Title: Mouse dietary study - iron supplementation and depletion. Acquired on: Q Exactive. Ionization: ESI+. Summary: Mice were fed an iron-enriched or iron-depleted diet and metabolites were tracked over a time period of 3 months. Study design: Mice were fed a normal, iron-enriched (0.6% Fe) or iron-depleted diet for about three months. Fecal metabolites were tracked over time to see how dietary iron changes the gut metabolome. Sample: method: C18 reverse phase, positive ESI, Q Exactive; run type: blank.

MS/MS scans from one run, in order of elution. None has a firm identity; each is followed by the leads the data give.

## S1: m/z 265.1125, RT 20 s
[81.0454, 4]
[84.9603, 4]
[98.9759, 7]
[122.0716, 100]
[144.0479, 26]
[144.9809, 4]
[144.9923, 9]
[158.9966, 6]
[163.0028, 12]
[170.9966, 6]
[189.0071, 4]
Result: Composition C12H17N4OS+; not identified further. Likely class: Diazines. This scan alone may not settle the call.

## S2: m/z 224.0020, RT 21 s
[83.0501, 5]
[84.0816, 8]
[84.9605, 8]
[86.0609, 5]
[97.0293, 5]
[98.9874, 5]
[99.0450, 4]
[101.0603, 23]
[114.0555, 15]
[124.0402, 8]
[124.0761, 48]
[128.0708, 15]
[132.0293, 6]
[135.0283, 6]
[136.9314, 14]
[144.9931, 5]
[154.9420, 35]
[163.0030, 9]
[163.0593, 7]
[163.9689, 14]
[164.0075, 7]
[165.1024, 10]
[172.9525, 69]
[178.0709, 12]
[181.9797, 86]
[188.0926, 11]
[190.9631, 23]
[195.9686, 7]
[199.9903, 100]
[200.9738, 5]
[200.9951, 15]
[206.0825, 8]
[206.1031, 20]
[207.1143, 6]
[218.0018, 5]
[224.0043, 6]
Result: Low-mass fragments fit 97.0293 C5H5O2+.

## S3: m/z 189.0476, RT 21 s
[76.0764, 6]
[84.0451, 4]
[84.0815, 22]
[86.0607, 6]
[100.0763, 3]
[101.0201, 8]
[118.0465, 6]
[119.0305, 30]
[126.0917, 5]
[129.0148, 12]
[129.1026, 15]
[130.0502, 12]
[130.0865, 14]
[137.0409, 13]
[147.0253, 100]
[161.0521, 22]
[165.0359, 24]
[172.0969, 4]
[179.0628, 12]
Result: Neutral losses: CO to 161.0521. Low-mass fragments fit 130.0502 C5H8NO3+.

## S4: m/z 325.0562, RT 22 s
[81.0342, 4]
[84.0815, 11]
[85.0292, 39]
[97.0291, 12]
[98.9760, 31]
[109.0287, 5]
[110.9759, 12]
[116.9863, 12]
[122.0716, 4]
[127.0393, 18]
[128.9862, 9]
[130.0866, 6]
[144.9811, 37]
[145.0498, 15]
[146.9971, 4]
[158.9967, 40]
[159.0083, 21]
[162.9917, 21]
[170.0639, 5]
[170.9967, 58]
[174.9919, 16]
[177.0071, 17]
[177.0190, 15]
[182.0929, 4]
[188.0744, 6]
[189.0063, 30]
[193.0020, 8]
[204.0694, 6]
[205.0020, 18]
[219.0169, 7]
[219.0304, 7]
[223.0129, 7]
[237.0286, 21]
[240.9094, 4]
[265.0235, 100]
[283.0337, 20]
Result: Low-mass fragments fit 127.0393 C6H7O3+, 97.0291 C5H5O2+, 85.0292 C4H5O2+, 84.0815 C5H10N+.

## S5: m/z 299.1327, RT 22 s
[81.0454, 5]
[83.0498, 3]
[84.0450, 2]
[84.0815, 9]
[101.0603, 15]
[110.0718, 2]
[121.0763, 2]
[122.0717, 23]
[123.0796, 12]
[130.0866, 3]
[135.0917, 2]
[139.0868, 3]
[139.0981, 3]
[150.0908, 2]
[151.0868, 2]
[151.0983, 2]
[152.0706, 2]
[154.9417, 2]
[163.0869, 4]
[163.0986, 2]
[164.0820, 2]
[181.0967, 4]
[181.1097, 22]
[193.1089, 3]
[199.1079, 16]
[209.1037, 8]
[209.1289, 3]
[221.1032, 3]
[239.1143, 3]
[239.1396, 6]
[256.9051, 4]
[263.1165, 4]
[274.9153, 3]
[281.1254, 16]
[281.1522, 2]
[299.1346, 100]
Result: Low-mass fragments fit 139.0981 C6H11N4+, 139.0868 C7H11N2O+, 130.0866 C6H12NO2+, 122.0717 C6H8N3+, 101.0603 C5H9O2+, 84.0815 C5H10N+, 83.0498 C5H7O+, 81.0454 C4H5N2+. Commonly read as 84.0815 (lysine or pipecolate immonium), though other structures fit.

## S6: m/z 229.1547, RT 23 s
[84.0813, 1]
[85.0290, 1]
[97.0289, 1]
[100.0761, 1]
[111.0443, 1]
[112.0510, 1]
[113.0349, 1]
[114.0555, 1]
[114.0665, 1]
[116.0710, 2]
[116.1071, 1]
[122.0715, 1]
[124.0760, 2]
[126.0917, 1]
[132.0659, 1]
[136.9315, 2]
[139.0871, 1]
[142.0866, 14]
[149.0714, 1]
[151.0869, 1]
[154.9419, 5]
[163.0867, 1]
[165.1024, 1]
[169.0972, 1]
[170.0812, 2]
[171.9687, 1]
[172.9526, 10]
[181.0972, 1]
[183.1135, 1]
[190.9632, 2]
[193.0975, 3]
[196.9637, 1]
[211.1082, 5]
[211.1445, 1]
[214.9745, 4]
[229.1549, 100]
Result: Neutral losses: C3H9N to 170.0812. Assigned ions: 142.0866 C7H12NO2+, 124.0760 C7H10NO+. Best ion formula, uncertain: C11H21N2O3+.

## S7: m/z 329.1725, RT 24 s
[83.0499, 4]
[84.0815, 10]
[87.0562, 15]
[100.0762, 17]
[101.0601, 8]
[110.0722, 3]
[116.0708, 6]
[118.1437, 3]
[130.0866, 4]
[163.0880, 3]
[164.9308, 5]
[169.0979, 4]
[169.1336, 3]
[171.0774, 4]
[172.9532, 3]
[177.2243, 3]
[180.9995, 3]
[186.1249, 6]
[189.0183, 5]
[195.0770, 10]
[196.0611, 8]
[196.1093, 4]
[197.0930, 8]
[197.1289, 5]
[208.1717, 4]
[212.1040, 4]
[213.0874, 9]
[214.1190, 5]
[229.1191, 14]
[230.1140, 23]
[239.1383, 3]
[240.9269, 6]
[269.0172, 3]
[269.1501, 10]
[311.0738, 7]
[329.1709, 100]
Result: Low-mass fragments fit 169.0979 C8H13N2O2+, 130.0866 C6H12NO2+, 116.0708 C5H10NO2+, 101.0601 C5H9O2+, 100.0762 C5H10NO+, 87.0562 C3H7N2O+, 84.0815 C5H10N+, 83.0499 C5H7O+. Commonly read as 84.0815 (lysine or pipecolate immonium), though other structures fit.

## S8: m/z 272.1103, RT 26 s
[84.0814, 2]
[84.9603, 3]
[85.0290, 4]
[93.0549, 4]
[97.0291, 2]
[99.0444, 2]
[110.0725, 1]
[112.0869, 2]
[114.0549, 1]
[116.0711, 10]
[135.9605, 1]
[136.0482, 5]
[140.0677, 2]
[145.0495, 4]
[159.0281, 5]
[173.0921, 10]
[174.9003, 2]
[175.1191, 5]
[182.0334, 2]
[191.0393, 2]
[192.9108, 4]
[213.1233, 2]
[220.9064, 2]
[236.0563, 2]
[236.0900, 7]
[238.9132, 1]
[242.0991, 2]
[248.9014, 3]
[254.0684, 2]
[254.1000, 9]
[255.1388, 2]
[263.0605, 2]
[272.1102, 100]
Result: Neutral losses: H2O to 254.1000, 2 H2O to 236.0900, C5H8O4 to 140.0677. Composition C10H19NNaO6+; not identified further. This ion alone may not settle the call.

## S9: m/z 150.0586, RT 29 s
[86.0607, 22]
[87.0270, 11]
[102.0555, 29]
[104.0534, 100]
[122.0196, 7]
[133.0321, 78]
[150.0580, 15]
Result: Neutral losses: NH3 to 133.0321, CH2O2 to 104.0534, CH4S to 102.0555. Main product ions: 133.0321 C5H9O2S+, 104.0534 C4H10NS+, 102.0555 C4H8NO2+, 87.0270 C4H7S+, 86.0607 C4H8NO+. [M+H]+ of C5H11NO2S, probably Methionine, CSCCC(N)C(=O)O. Likely class: Carboxylic acids and derivatives.
Ranked candidates for C5H11NO2S [M+H]+: 0.89 Methionine, CSCCC(N)C(=O)O; 0.11 other

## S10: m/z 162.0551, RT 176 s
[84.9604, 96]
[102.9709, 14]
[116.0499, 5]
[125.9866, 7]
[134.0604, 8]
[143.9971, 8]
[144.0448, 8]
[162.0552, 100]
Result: Main product ions: 144.0448 C9H6NO+, 134.0604 C8H8NO+. Best ion formula, uncertain: C9H8NO2+. Some main peaks are unassigned, so the spectrum may be mixed.

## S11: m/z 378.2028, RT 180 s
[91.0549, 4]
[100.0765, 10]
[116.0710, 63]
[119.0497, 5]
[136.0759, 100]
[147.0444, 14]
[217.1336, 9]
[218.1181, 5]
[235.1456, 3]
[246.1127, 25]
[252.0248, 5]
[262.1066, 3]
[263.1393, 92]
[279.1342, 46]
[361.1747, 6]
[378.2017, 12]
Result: Fragments: 263.1393 C14H19N2O3+, 136.0759 C8H10NO+, 116.0710 C5H10NO2+. [M+H]+ of C19H27N3O5; a weak lead is Val-Tyr-Pro, CC(C)C(N)C(=O)NC(Cc1ccc(O)cc1)C(=O)N1CCCC1C(=O)O or something close to it. Likely class: Carboxylic acids and derivatives.
Ranked candidates for C19H27N3O5 [M+H]+: 0.13 Val-Tyr-Pro, CC(C)C(N)C(=O)NC(Cc1ccc(O)cc1)C(=O)N1CCCC1C(=O)O; 0.11 NCCCCC(=O)NC(Cc1ccc(O)cc1)C(=O)N1CCCC1C(=O)O (in silico); 0.07 Tyr-Val-Pro, CC(C)C(NC(=O)C(N)Cc1ccc(O)cc1)C(=O)N1CCCC1C(=O)O; 0.69 other

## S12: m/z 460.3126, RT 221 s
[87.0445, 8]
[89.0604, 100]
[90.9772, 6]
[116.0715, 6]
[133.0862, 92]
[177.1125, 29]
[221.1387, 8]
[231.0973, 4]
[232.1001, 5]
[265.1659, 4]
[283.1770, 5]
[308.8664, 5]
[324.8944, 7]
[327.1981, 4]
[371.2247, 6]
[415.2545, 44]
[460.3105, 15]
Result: Assigned ions: 415.2545 C18H39O10+, 177.1125 C8H17O4+, 133.0862 C6H13O3+, 89.0604 C4H9O2+. [M+NH4]+ of C20H42O10; best candidate, uncertain: PEG-10EO, CCOCCOCCOCCOCCOCCOCCOCCOCCOCCO. Likely class: Organooxygen compounds.
Ranked candidates for C20H42O10 [M+NH4]+: 0.53 PEG-10EO, CCOCCOCCOCCOCCOCCOCCOCCOCCOCCO; 0.47 other

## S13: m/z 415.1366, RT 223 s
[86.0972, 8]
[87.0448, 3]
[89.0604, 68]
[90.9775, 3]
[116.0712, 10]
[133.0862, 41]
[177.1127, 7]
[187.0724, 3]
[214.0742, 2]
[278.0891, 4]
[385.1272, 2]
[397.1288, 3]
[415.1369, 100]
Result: Low-mass fragments fit 133.0862 C6H13O3+, 116.0712 C5H10NO2+, 89.0604 C4H9O2+, 87.0448 C4H7O2+, 86.0972 C5H12N+. Commonly read as 133.0862 (polyethylene glycol unit), 89.0604 (polyethylene glycol unit), though other structures fit.

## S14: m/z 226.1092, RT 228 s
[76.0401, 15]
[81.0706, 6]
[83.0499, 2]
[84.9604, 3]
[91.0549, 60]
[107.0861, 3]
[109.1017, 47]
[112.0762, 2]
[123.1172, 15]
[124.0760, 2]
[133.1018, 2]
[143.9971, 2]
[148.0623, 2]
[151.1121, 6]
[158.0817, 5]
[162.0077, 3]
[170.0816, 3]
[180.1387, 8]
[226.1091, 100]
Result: Peaks explained: 91.0549 C7H7+, 81.0706 C6H9+. [M+H]+ of C12H11N5, probably N-Benzyladenine, c1ccc(CNc2ncnc3nc[nH]c23)cc1.

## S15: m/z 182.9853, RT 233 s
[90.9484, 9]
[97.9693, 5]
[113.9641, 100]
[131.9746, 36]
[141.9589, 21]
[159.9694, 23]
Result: Reads as inorganic or metal-containing ion.
